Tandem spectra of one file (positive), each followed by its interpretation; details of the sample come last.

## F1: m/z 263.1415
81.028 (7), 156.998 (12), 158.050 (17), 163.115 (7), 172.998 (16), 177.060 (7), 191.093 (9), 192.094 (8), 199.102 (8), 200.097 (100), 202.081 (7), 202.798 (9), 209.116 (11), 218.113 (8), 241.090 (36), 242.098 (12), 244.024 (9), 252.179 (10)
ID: Tentative composition C17H20NaO+. Another ion of the same compound would help confirm this. Some main peaks are unassigned, so the spectrum may be mixed. Observed at 153 s.

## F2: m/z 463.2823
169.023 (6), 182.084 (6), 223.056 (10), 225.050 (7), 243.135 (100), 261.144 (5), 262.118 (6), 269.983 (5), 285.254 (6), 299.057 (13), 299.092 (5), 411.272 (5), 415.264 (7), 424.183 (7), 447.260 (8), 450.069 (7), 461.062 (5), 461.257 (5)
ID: Tentative composition C23H44O7P+. Another ion of the same compound would help confirm this. Observed at 262 s.
Peaks:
225.050 C7H14O6P+
285.254 C21H33+ (C2H11O7P lost)

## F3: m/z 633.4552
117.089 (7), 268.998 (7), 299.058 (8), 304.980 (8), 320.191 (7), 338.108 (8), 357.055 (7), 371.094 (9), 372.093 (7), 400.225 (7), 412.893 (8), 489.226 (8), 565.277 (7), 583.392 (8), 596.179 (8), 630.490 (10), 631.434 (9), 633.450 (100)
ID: Tentative composition C32H66NaO10+. Another ion of the same compound would help confirm this. Observed at 315 s.

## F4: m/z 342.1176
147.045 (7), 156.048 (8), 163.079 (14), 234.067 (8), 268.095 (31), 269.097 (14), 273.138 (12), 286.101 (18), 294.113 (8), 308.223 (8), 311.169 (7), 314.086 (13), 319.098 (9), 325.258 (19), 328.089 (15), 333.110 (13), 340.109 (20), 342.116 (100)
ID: Neutral losses: C2H4 to 314.086, CH4S to 294.113. Formula: undetermined. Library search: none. Observed at 238 s.

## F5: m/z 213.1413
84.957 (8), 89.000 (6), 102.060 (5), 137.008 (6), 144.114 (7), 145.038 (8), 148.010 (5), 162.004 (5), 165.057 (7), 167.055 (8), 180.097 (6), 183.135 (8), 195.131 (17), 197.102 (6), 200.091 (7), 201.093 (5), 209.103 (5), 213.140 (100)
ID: Neutral losses: H2O to 195.131. Formula: undetermined. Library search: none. Observed at 174 s.

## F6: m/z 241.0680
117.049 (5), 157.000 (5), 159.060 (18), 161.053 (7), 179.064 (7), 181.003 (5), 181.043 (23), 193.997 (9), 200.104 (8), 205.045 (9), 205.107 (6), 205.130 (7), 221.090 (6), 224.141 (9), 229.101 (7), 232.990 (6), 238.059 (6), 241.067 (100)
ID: Tentative composition C9H14NaO6+. Observed at 166 s.

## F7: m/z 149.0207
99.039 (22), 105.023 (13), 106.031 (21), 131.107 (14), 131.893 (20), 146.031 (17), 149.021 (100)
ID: Tentative composition C6H6NaO3+. A better scan would help confirm this. Observed at 210 s.

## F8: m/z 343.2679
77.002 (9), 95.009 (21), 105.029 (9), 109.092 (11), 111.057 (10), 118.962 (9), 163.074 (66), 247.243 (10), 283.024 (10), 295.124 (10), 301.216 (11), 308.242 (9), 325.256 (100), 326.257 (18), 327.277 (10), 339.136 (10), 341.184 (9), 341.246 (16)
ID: Neutral losses: H2O to 325.256. Candidate ion formulas, none certain: C17H35N4O3+ (score 0.15, explains 35%); C20H39O2S+ (score 0.12, explains 41%). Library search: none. Observed at 246 s.

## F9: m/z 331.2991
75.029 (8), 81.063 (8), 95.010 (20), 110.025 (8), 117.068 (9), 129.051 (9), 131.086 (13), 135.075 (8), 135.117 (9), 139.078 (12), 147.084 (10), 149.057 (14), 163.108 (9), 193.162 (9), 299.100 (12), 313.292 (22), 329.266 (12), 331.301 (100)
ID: Low-mass fragments fit 135.117 C10H15+. Formula: undetermined. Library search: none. Observed at 308 s.

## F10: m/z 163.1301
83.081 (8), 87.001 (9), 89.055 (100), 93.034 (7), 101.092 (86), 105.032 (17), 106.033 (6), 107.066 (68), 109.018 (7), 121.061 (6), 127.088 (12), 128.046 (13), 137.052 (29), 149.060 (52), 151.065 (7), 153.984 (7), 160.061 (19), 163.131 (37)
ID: Neutral losses: C4H8 to 107.066. Formula: undetermined. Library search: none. Observed at 155 s.

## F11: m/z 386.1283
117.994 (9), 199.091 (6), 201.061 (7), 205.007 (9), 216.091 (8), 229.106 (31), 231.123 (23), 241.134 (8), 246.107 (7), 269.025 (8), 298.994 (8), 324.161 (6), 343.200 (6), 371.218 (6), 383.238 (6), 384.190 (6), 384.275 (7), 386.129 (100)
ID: Formula: undetermined. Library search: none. Observed at 228 s.

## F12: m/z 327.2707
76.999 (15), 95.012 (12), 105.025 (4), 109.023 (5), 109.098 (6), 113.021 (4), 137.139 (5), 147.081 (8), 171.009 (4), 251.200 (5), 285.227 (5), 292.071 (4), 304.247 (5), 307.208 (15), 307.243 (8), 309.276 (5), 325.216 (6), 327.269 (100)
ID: Formula: undetermined. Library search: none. Observed at 286 s.

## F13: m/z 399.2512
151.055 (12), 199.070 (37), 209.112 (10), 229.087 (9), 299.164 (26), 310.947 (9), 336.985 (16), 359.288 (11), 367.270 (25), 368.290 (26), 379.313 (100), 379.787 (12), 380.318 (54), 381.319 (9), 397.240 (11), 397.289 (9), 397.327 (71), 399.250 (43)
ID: Tentative composition C18H40O7P+. Some main peaks are unassigned, so the spectrum may be mixed. Observed at 276 s.

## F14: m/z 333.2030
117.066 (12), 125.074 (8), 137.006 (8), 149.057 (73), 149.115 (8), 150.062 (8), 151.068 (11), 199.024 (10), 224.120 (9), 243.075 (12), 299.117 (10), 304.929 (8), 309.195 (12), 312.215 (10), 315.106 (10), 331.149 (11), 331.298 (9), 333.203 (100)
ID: Tentative composition C20H29O4+. A better scan would help confirm this. Some main peaks are unassigned, so the spectrum may be mixed. Observed at 250 s.

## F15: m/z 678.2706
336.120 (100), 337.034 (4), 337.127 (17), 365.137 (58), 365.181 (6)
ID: Candidate ion formulas, none certain: C26H49NO17P+ (score 0.09, explains 83%). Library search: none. Observed at 238 s.

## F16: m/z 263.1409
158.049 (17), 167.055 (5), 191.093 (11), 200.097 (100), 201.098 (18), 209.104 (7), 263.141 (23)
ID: Tentative composition C17H20NaO+. Another ion of the same compound would help confirm this. Some main peaks are unassigned, so the spectrum may be mixed. Observed at 186 s.

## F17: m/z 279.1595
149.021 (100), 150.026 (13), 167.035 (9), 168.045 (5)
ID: Composition C16H23O4+; not identified further. A better scan would help confirm this. Some main peaks are unassigned, so the spectrum may be mixed. Observed at 281 s.

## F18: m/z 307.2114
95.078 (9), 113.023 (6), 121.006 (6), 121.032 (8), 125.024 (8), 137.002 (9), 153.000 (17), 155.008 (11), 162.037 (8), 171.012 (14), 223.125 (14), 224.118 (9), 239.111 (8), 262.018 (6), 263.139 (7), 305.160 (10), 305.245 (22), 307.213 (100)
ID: Formula: undetermined. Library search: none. Observed at 283 s.

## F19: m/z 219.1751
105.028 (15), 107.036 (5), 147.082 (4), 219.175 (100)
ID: Tentative composition C15H23O+. A better scan would help confirm this. Observed at 276 s.

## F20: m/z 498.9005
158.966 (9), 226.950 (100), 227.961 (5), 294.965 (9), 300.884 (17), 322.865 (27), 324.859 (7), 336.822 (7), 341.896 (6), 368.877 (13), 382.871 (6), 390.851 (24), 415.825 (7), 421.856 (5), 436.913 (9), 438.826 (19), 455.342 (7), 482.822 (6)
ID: Likely inorganic or metal-containing ion. A better scan would help confirm this. Observed at 13 s.

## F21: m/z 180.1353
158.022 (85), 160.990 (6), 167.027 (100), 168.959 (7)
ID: Tentative composition C9H19NNaO+. Another ion of the same compound would help confirm this. Some main peaks are unassigned, so the spectrum may be mixed. Observed at 216 s.

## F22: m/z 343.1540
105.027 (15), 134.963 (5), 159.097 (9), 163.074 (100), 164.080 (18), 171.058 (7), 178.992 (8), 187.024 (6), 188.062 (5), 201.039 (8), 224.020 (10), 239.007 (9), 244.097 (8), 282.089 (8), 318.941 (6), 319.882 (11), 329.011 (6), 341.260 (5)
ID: Likely Di(propylene glycol) dibenzoate, CC(COCC(C)OC(=O)c1ccccc1)OC(=O)c1ccccc1 or a close isomer (C20H22O5, [M+H]+). Observed at 16 s.
Peaks:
163.074 C10H11O2+ (C10H12O3 lost)
Candidates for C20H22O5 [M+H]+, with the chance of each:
Di(propylene glycol) dibenzoate, CC(COCC(C)OC(=O)c1ccccc1)OC(=O)c1ccccc1: 44%
something else: 56%

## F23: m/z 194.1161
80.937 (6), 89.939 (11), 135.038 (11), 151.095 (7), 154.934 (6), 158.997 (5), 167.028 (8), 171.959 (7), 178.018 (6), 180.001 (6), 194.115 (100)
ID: Tentative composition C11H16NO2+. A better scan would help confirm this. Observed at 31 s.

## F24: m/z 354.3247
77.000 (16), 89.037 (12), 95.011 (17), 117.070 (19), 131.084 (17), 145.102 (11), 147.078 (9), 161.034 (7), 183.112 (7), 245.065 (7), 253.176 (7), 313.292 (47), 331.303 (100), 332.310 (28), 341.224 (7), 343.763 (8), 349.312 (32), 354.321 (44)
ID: Low-mass fragments fit 117.070 C9H9+. Formula: undetermined. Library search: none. Observed at 250 s.

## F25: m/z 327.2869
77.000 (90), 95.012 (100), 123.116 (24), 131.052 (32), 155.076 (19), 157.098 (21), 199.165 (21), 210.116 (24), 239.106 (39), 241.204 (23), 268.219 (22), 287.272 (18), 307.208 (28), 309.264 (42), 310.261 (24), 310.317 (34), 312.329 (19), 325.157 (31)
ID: Neutral losses: NH3 to 310.261. Formula: undetermined. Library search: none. Observed at 288 s.

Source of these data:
Species: Homo sapiens
Instrument: maXis
Study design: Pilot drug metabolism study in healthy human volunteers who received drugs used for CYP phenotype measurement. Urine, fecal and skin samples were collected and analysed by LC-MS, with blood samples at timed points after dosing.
Run type: standard
Data set: DrugMetabolism
Repository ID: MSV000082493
